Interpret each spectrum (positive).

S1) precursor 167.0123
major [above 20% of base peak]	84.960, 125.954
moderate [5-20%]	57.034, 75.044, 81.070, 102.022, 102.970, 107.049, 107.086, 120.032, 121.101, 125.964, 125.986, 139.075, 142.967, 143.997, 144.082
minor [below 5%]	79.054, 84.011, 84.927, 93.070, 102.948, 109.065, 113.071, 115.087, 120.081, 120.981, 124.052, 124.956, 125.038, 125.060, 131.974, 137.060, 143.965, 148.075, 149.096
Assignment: Reads as calcium adduct ion (CaC5H7N2O2+). Estimated probability 0.60. RT = 4.2 min

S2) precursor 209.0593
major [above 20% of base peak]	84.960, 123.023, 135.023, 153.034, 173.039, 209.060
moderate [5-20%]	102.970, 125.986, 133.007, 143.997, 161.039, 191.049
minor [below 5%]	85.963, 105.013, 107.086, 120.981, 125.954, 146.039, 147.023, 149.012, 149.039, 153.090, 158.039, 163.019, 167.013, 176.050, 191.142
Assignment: Neutral losses: H2O to 191.049, 2 H2O to 173.039. No formula scored well. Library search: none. RT = 4.2 min

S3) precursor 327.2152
major [above 20% of base peak]	123.081 [C8H11O+], 149.097 [C10H13O+], 273.184 [C18H25O2+ (3 H2O lost)], 291.195 [C18H27O3+ (2 H2O lost)], 327.214 [precursor]
moderate [5-20%]	50.008, 57.034 [C3H5O+], 81.070 [C6H9+], 90.028, 93.070 [C7H9+], 95.049 [C6H7O+], 95.086 [C7H11+], 97.101 [C7H13+], 107.049 [C7H7O+], 107.086 [C8H11+], 109.065 [C7H9O+], 121.065 [C8H9O+], 125.096 [C8H13O+], 131.085 [C10H11+], 143.086 [C11H11+], 145.102 [C11H13+], 164.985, 217.158 [C15H21O+], 219.138, 233.037, 235.131, 244.950
Assignment: Ion C18H31O5+, likely [M+H]+ of C18H30O5; structure open. Estimated probability 0.83. RT = 4.3 min

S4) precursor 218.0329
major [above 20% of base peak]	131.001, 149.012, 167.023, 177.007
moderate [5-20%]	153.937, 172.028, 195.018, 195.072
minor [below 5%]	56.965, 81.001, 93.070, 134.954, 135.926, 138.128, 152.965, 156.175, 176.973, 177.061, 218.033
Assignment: Reads as metal adduct ion. Estimated probability 0.84. RT = 4.2 min

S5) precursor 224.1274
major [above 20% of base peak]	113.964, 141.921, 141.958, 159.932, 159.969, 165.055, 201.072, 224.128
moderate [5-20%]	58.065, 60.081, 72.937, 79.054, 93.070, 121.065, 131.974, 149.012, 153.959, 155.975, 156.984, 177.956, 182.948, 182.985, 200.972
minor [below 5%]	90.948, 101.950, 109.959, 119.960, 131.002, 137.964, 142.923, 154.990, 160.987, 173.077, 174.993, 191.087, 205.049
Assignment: Composition C12H18NO3+; not identified further. A better scan would help confirm this. Much of the strong signal is not assigned to this ion. RT = 4.2 min

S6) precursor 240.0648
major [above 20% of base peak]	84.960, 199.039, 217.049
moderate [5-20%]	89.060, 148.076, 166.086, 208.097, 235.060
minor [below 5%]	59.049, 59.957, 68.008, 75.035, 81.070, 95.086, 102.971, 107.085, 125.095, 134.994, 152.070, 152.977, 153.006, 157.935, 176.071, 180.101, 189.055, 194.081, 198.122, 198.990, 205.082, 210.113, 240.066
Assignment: Reads as calcium adduct ion (CaC8H14N3O3+). Estimated probability 0.84. RT = 4.2 min

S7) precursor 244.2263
major [above 20% of base peak]	226.216 [C14H28NO+ (H2O lost)], 244.227 [precursor]
moderate [5-20%]	99.080 [C6H11O+], 170.060
minor [below 5%]	62.060 [C2H8NO+], 66.938, 67.054, 71.086 [C5H11+], 95.086 [C7H11+], 149.012, 179.992, 180.960, 180.985, 186.008, 193.077, 197.131, 203.060, 203.976, 221.071
Assignment: Ion C14H30NO2+, likely [M+H]+ of C14H29NO2; structure open. Estimated probability 0.83. RT = 4.2 min.
Chance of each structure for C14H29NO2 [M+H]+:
- 0.08 3-hydroxy-N-octylhexanamide, CCCCCCCCNC(=O)CC(O)CCC
- 0.04 3-dehydrotetradecasphinganine, CCCCCCCCCCCC(=O)C(N)CO
- 0.88 something else

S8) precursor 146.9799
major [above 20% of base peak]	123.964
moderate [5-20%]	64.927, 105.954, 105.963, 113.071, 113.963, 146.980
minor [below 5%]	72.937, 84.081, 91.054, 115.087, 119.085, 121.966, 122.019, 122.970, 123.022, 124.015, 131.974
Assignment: Reads as inorganic or metal-containing ion. Estimated probability 0.80. RT = 4.2 min

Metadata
Source: Pan troglodytes
Mass spectrometer: Q Exactive
Sample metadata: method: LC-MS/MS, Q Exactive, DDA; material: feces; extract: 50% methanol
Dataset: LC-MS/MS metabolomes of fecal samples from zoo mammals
